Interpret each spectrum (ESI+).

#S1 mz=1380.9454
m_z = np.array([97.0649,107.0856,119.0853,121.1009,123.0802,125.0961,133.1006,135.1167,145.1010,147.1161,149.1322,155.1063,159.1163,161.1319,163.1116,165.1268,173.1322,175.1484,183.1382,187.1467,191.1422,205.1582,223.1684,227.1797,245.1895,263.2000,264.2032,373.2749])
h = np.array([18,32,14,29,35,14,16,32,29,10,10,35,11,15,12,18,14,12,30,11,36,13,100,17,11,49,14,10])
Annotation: Tentative composition C76H134NO20+. This ion alone may not settle the call. Confidence 0.73. Retention 21.7 min.
Assigned peaks: 97.0649 = C6H9O+; 107.0856 = C8H11+; 119.0853 = C9H11+; 227.1797 = C17H23+; 373.2749 = C24H37O3+

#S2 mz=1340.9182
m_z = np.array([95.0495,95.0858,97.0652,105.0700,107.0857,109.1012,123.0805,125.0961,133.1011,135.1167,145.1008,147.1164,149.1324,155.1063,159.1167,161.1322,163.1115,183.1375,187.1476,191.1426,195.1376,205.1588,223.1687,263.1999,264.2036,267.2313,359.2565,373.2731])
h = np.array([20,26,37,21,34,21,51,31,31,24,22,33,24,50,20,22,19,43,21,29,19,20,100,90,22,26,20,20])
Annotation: Ion C73H130NO20+, likely [M+NH4]+ of C73H126O20; structure open. This ion alone may not settle the call. Confidence 0.83. Retention 21.7 min.
Assigned peaks: 95.0495 = C6H7O+; 95.0858 = C7H11+; 97.0652 = C6H9O+; 105.0700 = C8H9+; 107.0857 = C8H11+; 109.1012 = C8H13+

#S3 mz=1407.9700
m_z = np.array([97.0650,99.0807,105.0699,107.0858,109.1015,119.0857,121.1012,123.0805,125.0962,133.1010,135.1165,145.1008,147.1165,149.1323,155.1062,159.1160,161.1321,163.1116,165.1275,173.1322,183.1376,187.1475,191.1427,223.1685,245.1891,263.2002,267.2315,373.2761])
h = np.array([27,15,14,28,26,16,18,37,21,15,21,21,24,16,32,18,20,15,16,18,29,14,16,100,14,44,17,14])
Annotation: Tentative composition C78H136NO20+. What was isolated is the M+1 isotope of that ion. Confidence 0.81. Retention 21.6 min.

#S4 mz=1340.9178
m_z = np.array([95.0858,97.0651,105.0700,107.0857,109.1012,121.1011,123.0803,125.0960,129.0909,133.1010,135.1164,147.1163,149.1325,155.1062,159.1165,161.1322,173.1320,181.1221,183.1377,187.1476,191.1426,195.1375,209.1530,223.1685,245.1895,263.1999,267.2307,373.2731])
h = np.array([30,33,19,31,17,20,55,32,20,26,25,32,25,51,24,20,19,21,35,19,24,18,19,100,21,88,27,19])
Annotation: Tentative composition C73H130NO20+. This ion alone may not settle the call. Retention 21.7 min.

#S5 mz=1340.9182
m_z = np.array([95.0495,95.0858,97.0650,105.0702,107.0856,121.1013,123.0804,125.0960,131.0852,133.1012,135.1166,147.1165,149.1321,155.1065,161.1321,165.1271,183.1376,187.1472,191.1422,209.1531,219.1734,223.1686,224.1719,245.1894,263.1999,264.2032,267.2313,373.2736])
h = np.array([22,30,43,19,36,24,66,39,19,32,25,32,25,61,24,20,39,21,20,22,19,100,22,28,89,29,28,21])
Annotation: Ion C73H130NO20+, likely [M+NH4]+ of C73H126O20; structure open. This ion alone may not settle the call. Confidence 0.83. Retention 21.7 min.
Assigned peaks: 95.0495 = C6H7O+; 95.0858 = C7H11+; 97.0650 = C6H9O+; 105.0702 = C8H9+; 107.0856 = C8H11+; 131.0852 = C10H11+; 165.1271 = C11H17O+; 373.2736 = C24H37O3+

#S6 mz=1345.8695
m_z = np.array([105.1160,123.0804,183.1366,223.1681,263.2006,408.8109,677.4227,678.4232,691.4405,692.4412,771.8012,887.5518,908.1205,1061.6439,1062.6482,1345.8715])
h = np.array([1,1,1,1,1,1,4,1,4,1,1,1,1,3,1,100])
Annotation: Ion C73H126NaO20+, likely [M+Na]+ of C73H126O20; structure open. Retention 21.6 min.

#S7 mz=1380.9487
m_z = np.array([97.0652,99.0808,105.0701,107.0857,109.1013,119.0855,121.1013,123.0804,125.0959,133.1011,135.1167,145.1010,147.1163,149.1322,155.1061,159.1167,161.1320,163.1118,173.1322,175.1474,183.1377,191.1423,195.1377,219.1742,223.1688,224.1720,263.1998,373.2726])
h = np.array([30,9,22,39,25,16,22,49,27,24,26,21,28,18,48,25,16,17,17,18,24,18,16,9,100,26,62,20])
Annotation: Tentative composition C76H134NO20+. Confidence 0.78. Retention 21.6 min.
Assigned peaks: 97.0652 = C6H9O+; 99.0808 = C6H11O+; 105.0701 = C8H9+; 107.0857 = C8H11+; 109.1013 = C8H13+; 119.0855 = C9H11+; 195.1377 = C12H19O2+

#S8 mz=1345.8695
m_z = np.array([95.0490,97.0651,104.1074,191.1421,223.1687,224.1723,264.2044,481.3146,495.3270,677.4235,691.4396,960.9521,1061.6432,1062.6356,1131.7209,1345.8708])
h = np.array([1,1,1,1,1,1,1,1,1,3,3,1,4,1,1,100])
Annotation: Ion C73H126NaO20+, likely [M+Na]+ of C73H126O20; structure open. Confidence 0.82. Retention 21.7 min.
Ranked candidates for C73H126O20 [M+Na]+: COC1CC(C)OC(CCC(C)C(O)C(C)C2OC(=O)C(C)=CCC(O)CC3C=CCC(CC(OC)C(C)C(O)CC(O)C(C)C(C(C)C(O)C(C)CCC4CC(OC)CC(C)O4)OC(=O)C(C)=CCC(O)CC4C=CCC(CC(OC)CC(O)CC(O)C2C)O4)O3)C1 0.24; bistheonellide C, COC1CC(C)OC(CCC(C)C(O)C(C)C2OC(=O)C(C)=CCC(O)CC3C=CCC(CC(OC)C(C)C(O)CC(O)C(C)C(C(C)C(O)C(C)CCC4CC(OC)CC(C)O4)OC(=O)C(C)=CCC(O)CC4C=CCC(CC(O)C(C)C(O)CC(O)C2C)O4)O3)C1 0.21; COC1CCOC(CCC(C)C(O)C(C)C2OC(=O)C(C)=CCC(O)CC3C=CCC(CC(OC)C(C)C(O)CC(O)C(C)C(C(C)C(O)C(C)CCC4CC(OC)CC(C)O4)OC(=O)C(C)=CCC(O)CC4C=CCC(CC(OC)C(C)C(O)CC(O)C2C)O4)O3)C1 0.08; COC1CC(C)OC(CCC(C)C(O)C(C)C2OC(=O)C(C)=CCC(O)CC3C=CCC(CC(OC)C(C)C(O)CC(O)C(C)C(C(C)C(O)C(C)CCC4CC(O)CC(C)O4)OC(=O)C(C)=CCC(O)CC4C=CCC(CC(OC)C(C)C(O)CC(O)C2C)O4)O3)C1 (in silico) 0.04; none of these 0.43
Assigned peaks: 95.0490 = C6H7O+; 97.0651 = C6H9O+; 481.3146 = C25H46NaO7+; 1345.8708 = C73H126NaO20+ (precursor)

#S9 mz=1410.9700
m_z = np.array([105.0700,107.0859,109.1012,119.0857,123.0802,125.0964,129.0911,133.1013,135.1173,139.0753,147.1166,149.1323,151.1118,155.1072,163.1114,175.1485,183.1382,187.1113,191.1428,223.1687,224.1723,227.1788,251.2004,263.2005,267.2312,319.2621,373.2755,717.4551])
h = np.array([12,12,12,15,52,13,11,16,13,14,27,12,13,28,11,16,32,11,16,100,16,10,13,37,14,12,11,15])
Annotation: By mass alone: 119.0857 C9H11+, 109.1012 C8H13+, 107.0859 C8H11+, 105.0700 C8H9+. No formula scored well. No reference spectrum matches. Retention 21.7 min.

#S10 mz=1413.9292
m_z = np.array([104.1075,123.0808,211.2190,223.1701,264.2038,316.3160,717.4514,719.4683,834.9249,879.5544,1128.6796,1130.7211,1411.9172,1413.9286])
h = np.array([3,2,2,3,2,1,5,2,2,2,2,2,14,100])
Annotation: By mass alone: 104.1075 C5H14NO+. Commonly read as 104.1075 (choline), though other structures fit. No formula scored well. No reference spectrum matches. Retention 21.7 min.

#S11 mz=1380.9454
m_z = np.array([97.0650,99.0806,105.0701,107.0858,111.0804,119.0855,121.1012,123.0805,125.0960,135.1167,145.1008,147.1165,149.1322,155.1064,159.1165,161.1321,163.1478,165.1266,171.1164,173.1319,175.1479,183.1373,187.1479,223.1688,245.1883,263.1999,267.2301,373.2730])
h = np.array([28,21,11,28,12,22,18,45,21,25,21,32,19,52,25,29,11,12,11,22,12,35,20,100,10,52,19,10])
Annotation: Tentative composition C76H134NO20+. This ion alone may not settle the call. Confidence 0.73. Retention 21.7 min.
Assigned peaks: 97.0650 = C6H9O+; 99.0806 = C6H11O+; 105.0701 = C8H9+; 107.0858 = C8H11+; 111.0804 = C7H11O+; 119.0855 = C9H11+; 163.1478 = C12H19+

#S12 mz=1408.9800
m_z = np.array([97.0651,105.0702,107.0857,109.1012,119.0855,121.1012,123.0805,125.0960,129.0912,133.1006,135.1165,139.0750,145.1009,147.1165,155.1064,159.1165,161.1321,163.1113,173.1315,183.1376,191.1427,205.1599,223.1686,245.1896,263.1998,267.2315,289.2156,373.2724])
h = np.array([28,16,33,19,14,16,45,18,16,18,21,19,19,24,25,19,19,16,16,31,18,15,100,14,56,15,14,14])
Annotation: Tentative composition C78H138NO20+. Retention 21.6 min.

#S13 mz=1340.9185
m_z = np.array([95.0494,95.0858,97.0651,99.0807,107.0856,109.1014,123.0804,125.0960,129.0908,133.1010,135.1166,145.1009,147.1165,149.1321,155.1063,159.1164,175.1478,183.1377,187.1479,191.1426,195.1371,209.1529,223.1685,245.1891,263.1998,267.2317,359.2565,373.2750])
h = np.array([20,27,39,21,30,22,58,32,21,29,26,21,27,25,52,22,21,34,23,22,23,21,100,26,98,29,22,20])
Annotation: Ion C73H130NO20+, likely [M+NH4]+ of C73H126O20; structure open. This ion alone may not settle the call. Confidence 0.83. Retention 21.6 min.
Assigned peaks: 95.0494 = C6H7O+; 95.0858 = C7H11+; 97.0651 = C6H9O+; 99.0807 = C6H11O+; 107.0856 = C8H11+; 109.1014 = C8H13+; 373.2750 = C24H37O3+

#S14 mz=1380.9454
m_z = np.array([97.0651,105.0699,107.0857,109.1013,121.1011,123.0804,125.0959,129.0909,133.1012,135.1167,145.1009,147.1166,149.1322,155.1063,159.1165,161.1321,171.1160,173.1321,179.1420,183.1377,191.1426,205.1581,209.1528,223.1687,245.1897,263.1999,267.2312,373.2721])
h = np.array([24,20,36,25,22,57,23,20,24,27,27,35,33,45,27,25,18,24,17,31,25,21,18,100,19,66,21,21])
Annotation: Tentative composition C76H134NO20+. This ion alone may not settle the call. Confidence 0.73. Retention 21.7 min.
Assigned peaks: 97.0651 = C6H9O+; 105.0699 = C8H9+; 107.0857 = C8H11+; 109.1013 = C8H13+

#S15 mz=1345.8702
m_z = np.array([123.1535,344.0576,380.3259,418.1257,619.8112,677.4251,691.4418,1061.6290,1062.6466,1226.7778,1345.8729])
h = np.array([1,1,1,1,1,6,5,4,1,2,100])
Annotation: Composition C73H126NaO20+; not identified further. A better scan would help confirm this. Retention 21.6 min.

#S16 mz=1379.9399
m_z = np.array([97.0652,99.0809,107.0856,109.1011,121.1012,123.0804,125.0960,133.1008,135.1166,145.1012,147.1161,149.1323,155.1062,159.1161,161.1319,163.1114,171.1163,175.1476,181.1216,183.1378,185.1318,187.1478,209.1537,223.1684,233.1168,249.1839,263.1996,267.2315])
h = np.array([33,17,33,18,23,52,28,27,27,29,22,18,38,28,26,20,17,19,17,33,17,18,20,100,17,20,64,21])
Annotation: By mass alone: 109.1011 C8H13+, 107.0856 C8H11+, 99.0809 C6H11O+, 97.0652 C6H9O+. No formula scored well. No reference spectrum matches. Retention 21.7 min.

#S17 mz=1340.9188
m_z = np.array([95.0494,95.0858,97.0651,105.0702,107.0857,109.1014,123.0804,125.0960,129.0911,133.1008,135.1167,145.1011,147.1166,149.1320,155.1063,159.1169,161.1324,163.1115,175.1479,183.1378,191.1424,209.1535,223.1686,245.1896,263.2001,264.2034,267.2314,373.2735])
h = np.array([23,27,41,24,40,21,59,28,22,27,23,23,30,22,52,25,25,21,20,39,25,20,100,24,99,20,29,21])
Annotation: Ion C73H130NO20+, likely [M+NH4]+ of C73H126O20; structure open. Confidence 0.78. Retention 21.6 min.
Assigned peaks: 95.0494 = C6H7O+; 95.0858 = C7H11+; 97.0651 = C6H9O+; 105.0702 = C8H9+; 107.0857 = C8H11+; 109.1014 = C8H13+; 209.1535 = C13H21O2+

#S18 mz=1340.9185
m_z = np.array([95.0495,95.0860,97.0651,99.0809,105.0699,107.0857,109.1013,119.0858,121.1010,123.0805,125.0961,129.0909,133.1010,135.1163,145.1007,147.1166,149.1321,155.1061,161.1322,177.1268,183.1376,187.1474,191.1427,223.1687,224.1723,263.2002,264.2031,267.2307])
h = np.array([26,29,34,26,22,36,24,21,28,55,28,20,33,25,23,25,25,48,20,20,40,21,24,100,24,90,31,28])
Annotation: Ion C73H130NO20+, likely [M+NH4]+ of C73H126O20; structure open. Retention 21.6 min.

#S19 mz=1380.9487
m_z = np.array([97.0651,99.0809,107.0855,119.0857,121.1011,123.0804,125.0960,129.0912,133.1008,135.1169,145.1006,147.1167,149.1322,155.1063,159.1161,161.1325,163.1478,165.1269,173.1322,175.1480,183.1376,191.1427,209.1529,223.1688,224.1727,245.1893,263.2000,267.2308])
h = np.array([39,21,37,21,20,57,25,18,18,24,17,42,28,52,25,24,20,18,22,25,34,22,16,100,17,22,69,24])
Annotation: Ion C76H134NO20+, likely [M+NH4]+ of C76H130O20; structure open. A better scan would help confirm this. Confidence 0.73. Retention 21.6 min.
Assigned peaks: 97.0651 = C6H9O+; 99.0809 = C6H11O+; 107.0855 = C8H11+; 119.0857 = C9H11+; 163.1478 = C12H19+

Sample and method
Source: Theonella swinhoei
MS platform: Q Exactive
Preparation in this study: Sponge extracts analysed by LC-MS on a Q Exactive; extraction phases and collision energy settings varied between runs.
Data set: Theonella swinhoei (white chemotype)
Repository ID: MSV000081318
